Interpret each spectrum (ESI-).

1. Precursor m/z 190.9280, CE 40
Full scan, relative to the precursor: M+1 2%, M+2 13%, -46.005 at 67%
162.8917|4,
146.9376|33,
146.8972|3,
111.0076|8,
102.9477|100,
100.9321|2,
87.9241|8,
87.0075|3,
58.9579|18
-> Reads as inorganic or metal-containing ion. Elutes at 7.7 min.

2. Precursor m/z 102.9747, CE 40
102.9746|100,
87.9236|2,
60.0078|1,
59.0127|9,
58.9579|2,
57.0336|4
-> Unassigned. The spectrum may be mixed. Elutes at 7.7 min.

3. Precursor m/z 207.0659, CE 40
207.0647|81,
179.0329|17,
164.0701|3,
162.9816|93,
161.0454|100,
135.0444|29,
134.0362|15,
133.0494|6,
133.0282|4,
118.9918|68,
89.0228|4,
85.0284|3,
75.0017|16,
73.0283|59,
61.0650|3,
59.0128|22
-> Composition C11H11O4-; not identified further. A better scan would help confirm this. Much of the strong signal is not assigned to this ion. The spectrum may be mixed. Elutes at 7.7 min.
